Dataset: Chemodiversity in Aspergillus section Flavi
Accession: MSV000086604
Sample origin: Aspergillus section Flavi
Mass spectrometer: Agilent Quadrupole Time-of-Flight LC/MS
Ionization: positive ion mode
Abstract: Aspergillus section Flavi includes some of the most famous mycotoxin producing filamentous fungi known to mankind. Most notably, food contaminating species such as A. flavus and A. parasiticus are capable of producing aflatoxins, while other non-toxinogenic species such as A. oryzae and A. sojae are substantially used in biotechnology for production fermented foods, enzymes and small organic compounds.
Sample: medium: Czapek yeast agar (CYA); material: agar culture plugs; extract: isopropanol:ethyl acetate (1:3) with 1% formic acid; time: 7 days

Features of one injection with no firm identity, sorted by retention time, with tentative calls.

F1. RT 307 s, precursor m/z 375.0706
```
1) 132.101 : 58
2) 175.150 : 153
3) 181.125 : 70
4) 201.086 : 52
5) 215.102 : 30
6) 297.041 : 44
7) 301.254 : 32
8) 303.074 : 52
9) 315.049 : 54 <C16H11O7+ (loss of C2H4O2)>
10) 317.027 : 36
11) 329.115 : 35
12) 339.049 : 999 <C18H11O7+ (loss of 2 H2O)>
13) 341.756 : 37
14) 357.060 : 798 <C18H13O8+ (loss of H2O)>
15) 357.762 : 38
16) 358.132 : 135
17) 375.072 : 607 <C18H15O9+ (precursor)>
```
Likely formula C18H14O9 ([M+H]+, ion C18H15O9+). A better scan would help confirm this.

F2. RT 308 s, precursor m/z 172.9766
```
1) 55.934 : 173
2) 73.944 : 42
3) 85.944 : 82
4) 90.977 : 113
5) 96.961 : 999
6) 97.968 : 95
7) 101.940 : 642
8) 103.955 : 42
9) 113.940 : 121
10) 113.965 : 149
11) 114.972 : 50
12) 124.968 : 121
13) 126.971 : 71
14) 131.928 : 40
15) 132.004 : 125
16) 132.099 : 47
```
Likely inorganic or metal-containing ion.

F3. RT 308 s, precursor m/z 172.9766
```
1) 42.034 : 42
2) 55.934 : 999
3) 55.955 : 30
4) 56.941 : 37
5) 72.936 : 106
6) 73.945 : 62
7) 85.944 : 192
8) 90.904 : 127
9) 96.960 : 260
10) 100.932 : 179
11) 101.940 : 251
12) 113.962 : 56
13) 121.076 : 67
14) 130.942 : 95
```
Likely inorganic or metal-containing ion.

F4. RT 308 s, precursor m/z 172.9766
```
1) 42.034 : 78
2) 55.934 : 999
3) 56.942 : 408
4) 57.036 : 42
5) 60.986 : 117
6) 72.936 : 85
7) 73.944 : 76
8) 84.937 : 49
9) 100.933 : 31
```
Likely inorganic or metal-containing ion.

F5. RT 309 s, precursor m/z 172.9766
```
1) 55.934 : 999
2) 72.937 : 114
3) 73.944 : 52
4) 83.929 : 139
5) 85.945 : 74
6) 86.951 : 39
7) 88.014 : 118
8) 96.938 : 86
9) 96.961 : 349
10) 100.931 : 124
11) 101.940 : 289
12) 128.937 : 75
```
Likely inorganic or metal-containing ion.

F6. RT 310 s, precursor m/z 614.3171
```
1) 44.049 : 88 <C2H6N+>
2) 58.064 : 45
3) 60.043 : 36
4) 74.060 : 270 <C3H8NO+>
5) 86.095 : 149 <C5H12N+>
6) 120.080 : 999 <C8H10N+>
7) 126.092 : 98 <C7H12NO+>
8) 132.100 : 82
9) 143.081 : 125 <C6H11N2O2+>
10) 144.893 : 40
11) 161.094 : 188 <C9H11N3+•>
12) 176.106 : 129 <C11H14NO+>
13) 181.060 : 31
14) 189.087 : 148 <C7H13N2O4+>
15) 199.072 : 31
16) 233.148 : 147 <C10H21N2O4+>
17) 243.133 : 151 <C11H19N2O4+>
18) 267.149 : 570 <C17H19N2O+>
19) 268.151 : 80
20) 284.158 : 31
21) 302.168 : 32
22) 309.158 : 36
23) 364.167 : 55
24) 493.026 : 40
```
Ion formula probably C31H44N5O8+.
Possible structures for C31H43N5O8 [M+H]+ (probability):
- 11% CCC(C)C(NC(=O)C(NC(=O)C(CO)NC(=O)C(Cc1ccccc1)NC(=O)C(N)Cc1ccccc1)C(C)O)C(=O)O (in silico)
- 89% none of these

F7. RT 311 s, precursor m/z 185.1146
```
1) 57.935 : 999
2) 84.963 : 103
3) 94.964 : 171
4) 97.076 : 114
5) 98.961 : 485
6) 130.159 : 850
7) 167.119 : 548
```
Likely inorganic or metal-containing ion. A better scan would help confirm this.

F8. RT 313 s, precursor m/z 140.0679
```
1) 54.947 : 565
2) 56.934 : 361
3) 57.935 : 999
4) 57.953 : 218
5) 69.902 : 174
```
Ion formula probably C5H11NNaO2+. A better scan would help confirm this. Much of the strong signal is not assigned to this ion.
